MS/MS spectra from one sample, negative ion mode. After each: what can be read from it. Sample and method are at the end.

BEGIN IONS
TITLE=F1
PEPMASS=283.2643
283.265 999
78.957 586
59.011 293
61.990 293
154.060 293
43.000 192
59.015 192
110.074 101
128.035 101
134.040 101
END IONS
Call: Composition C18H35O2-; not identified further. A better scan would help confirm this. Much of the strong signal is not assigned to this ion. The spectrum may be mixed. RT = 580 s

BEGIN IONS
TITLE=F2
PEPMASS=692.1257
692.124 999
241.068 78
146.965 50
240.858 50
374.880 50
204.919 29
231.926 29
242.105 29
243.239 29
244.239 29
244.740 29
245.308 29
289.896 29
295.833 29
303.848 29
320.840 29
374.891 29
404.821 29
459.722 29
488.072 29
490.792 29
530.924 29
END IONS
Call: Likely inorganic or metal-containing ion. RT = 680 s

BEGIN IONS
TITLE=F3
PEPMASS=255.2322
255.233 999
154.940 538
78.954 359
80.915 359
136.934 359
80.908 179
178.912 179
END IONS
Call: Best ion formula, uncertain: C16H31O2-. A better scan would help confirm this. Much of the strong signal is not assigned to this ion. RT = 586 s

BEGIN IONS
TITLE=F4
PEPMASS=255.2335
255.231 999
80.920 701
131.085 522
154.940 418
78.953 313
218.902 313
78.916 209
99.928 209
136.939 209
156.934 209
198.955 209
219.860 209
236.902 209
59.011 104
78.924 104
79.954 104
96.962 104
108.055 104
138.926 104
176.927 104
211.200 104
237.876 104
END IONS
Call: Best ion formula, uncertain: C16H31O2-. A better scan would help confirm this. Much of the strong signal is not assigned to this ion. RT = 581 s

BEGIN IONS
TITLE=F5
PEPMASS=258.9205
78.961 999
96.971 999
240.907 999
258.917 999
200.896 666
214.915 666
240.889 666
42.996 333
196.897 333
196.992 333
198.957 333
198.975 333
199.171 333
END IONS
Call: Likely inorganic or metal-containing ion. RT = 583 s

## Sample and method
Sample origin: Homo sapiens
Instrument: ABI Sciex 6600 TripleTOF
Strain: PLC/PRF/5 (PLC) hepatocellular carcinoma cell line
Material: Cultured cells
Genotype: circLARP2 knockout
Sample: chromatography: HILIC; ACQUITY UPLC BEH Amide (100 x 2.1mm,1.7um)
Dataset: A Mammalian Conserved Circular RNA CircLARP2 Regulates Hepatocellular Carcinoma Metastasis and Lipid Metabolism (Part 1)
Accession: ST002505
